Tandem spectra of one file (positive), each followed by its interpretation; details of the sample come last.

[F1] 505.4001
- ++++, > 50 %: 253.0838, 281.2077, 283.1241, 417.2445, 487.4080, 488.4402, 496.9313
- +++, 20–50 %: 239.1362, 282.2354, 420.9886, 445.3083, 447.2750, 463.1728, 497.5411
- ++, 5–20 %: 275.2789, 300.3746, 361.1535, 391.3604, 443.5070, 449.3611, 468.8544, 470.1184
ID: Best ion formula, uncertain: C30H53N2O4+. A better scan would help confirm this. Retention time: 1605 s.

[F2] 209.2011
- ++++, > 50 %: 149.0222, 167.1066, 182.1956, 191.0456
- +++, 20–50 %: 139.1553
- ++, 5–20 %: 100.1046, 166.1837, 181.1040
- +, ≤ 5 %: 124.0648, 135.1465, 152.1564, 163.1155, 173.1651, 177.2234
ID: Ion formula C13H25N2+; adduct and structure open. A better scan would help confirm this. Some main peaks are unassigned, so the spectrum may be mixed. Retention time: 1607 s.

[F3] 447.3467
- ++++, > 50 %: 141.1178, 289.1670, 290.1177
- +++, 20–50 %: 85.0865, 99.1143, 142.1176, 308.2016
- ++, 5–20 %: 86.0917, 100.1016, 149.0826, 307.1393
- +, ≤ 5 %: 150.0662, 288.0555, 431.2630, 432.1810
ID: Ion formula C28H47O4+; adduct and structure open. A better scan would help confirm this. Some main peaks are unassigned, so the spectrum may be mixed. Retention time: 1615 s.

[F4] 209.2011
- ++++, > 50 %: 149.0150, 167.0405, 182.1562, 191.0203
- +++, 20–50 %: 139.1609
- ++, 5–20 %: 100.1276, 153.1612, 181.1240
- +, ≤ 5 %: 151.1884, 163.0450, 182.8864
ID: Ion formula C13H25N2+; adduct and structure open. A better scan would help confirm this. Some main peaks are unassigned, so the spectrum may be mixed. Retention time: 1631 s.

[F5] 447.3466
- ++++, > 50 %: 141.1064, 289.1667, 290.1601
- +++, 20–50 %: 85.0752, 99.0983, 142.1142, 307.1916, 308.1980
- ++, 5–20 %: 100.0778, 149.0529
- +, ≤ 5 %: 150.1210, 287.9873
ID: Best ion formula, uncertain: C28H47O4+. Some main peaks are unassigned, so the spectrum may be mixed. Retention time: 1640 s.

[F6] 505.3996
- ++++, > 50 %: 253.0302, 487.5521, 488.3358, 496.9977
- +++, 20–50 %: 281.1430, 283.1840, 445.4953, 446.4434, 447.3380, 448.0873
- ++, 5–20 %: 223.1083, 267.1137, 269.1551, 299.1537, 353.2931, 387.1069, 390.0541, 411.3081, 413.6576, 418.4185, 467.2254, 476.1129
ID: Best ion formula, uncertain: C30H53N2O4+. A better scan would help confirm this. Retention time: 1655 s.

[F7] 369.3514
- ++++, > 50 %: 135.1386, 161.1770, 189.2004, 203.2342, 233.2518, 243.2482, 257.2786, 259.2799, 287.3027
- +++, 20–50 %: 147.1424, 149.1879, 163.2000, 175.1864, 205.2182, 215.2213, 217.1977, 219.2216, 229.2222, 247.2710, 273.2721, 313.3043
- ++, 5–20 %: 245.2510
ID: Best ion formula, uncertain: C27H45+. A better scan would help confirm this. Some main peaks are unassigned, so the spectrum may be mixed. Retention time: 1662 s.

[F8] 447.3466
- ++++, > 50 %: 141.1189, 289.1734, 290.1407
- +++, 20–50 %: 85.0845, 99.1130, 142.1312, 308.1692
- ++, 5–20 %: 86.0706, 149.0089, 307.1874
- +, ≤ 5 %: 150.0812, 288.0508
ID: Best ion formula, uncertain: C28H47O4+. A better scan would help confirm this. Some main peaks are unassigned, so the spectrum may be mixed. Retention time: 1665 s.

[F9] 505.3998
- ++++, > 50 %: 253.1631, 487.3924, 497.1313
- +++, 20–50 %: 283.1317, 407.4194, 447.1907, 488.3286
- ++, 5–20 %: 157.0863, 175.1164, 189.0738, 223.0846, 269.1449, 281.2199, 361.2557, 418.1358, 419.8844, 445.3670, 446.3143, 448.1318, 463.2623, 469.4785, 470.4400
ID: Best ion formula, uncertain: C30H53N2O4+. A better scan would help confirm this. Retention time: 1665 s.

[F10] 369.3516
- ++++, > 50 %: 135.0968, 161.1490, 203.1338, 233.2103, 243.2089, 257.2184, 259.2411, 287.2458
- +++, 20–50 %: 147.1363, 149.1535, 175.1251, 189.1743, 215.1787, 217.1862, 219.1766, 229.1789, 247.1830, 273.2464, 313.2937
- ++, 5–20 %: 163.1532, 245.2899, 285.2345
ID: Ion formula C27H45+; adduct and structure open. A better scan would help confirm this. Some main peaks are unassigned, so the spectrum may be mixed. Retention time: 1672 s.

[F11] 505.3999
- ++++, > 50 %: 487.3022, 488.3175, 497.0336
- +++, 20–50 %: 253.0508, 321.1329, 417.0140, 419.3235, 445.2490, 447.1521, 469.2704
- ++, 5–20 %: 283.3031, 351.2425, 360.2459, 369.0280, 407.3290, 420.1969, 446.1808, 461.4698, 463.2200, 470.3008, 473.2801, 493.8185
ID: Best ion formula, uncertain: C30H53N2O4+. A better scan would help confirm this. Some main peaks are unassigned, so the spectrum may be mixed. Retention time: 1676 s.

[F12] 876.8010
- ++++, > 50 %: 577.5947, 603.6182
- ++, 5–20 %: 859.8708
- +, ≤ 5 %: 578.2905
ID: Ion formula C55H106NO6+; adduct and structure open. A better scan would help confirm this. Retention time: 1682 s.

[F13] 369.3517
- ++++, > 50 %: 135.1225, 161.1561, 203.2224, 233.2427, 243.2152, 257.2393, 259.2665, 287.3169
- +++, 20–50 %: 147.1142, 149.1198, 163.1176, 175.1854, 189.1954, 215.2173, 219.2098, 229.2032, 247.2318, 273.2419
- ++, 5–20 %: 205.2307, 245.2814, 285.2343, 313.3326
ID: Best ion formula, uncertain: C27H45+. A better scan would help confirm this. Some main peaks are unassigned, so the spectrum may be mixed. Retention time: 1690 s.

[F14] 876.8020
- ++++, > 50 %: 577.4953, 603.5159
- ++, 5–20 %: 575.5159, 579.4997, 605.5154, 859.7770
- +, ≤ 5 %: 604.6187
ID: Best ion formula, uncertain: C55H106NO6+. Some main peaks are unassigned, so the spectrum may be mixed. Retention time: 1691 s.

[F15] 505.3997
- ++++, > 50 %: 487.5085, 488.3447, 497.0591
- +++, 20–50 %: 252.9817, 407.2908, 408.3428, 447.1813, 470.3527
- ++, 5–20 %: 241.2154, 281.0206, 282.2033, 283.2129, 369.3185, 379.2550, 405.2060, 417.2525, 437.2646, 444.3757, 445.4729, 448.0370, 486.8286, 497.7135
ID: Best ion formula, uncertain: C30H53N2O4+. A better scan would help confirm this. Retention time: 1696 s.

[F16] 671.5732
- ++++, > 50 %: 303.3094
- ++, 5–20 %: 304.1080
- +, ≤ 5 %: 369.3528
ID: Ion formula C45H76NaO2+; adduct and structure open. A better scan would help confirm this. Some main peaks are unassigned, so the spectrum may be mixed. Retention time: 1699 s.

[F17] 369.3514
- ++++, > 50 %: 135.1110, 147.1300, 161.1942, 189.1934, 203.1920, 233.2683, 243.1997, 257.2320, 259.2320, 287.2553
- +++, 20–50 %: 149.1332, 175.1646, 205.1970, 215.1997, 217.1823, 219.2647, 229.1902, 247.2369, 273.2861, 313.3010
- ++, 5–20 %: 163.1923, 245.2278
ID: Best ion formula, uncertain: C27H45+. A better scan would help confirm this. Some main peaks are unassigned, so the spectrum may be mixed. Retention time: 1700 s.

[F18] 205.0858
- ++++, > 50 %: 93.0697 [C7H9+], 107.0856 [C8H11+ (C4H2O3 lost)], 121.1014 [C9H13+ (C3O3 lost)], 135.1170, 149.1329, 205.0864 [C12H13O3+ (precursor)]
- +++, 20–50 %: 95.0859, 109.1007, 123.1176
- ++, 5–20 %: 97.8691, 185.9898
ID: Ion formula C12H13O3+; adduct and structure open. (p = 0.97). Retention time: 1702 s.

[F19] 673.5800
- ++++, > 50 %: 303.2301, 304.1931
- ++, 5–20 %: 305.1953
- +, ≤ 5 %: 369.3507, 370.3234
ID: A weak lead: CE 18:2, C45H76O2, [M+Na]+. The selected precursor is its M+2 isotope peak. (p = 0.51). Retention time: 1704 s.

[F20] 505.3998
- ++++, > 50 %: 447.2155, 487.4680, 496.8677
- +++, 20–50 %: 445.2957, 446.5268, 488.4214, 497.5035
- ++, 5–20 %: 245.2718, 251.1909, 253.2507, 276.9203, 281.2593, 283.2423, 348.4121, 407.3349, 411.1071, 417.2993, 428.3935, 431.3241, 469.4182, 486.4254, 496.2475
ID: Best ion formula, uncertain: C30H53N2O4+. A better scan would help confirm this. Some main peaks are unassigned, so the spectrum may be mixed. Retention time: 1707 s.

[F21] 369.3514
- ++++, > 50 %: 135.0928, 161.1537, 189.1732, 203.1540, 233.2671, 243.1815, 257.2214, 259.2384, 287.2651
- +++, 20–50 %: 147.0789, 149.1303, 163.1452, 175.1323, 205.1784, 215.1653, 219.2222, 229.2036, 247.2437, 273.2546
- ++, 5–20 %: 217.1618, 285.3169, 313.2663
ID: Best ion formula, uncertain: C27H45+. A better scan would help confirm this. Some main peaks are unassigned, so the spectrum may be mixed. Retention time: 1709 s.

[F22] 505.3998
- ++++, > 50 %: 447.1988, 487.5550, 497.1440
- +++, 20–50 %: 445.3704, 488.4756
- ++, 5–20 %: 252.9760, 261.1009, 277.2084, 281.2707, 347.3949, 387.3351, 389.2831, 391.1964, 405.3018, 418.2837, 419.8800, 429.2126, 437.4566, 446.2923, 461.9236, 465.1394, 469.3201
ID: Best ion formula, uncertain: C30H53N2O4+. A better scan would help confirm this. Retention time: 1716 s.

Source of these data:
Organism: Homo sapiens
Acquired on: LTQ Velos ETD
Clinical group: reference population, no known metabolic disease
Method: LC-MS/MS lipidomics, positive mode
Material: cerebrospinal fluid
Dataset: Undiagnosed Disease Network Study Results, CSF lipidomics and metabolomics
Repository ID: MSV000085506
